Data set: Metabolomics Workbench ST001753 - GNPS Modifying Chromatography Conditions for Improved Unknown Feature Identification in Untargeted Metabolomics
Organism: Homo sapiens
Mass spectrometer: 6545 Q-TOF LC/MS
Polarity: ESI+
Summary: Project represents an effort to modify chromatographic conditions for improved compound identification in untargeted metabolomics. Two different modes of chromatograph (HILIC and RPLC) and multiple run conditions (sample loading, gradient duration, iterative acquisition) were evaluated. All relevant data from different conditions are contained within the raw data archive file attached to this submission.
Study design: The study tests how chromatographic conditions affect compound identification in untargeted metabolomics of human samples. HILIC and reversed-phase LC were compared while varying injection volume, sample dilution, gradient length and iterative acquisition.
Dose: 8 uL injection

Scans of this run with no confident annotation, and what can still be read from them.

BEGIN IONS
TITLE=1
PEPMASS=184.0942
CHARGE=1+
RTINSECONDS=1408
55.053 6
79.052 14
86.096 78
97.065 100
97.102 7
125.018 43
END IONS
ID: Ion formula probably C7H15NNaO3+. Class: Organonitrogen compounds. This ion alone may not settle the call.
Annotated peaks: 97.102 C7H13+ (loss of H2NNaO3) | 97.065 C6H9O+ (loss of CH6NNaO2) | 86.096 C5H12N+ (loss of C2H3NaO3) | 55.053 C4H7+ (loss of C3H8NNaO3)

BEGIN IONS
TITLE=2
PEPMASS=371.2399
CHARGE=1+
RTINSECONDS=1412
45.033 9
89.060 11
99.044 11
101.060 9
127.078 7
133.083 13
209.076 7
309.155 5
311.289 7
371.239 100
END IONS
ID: By mass alone: 89.060 C4H9O2+, 45.033 C2H5O+. Possible markers: 89.060 (polyethylene glycol unit).

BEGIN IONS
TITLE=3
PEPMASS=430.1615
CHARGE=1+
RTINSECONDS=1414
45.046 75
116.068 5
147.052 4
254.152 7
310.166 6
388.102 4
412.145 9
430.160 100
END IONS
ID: Ranked ion formulas (unconfirmed): C21H24N3O7+ (score 0.36, explains 60%).
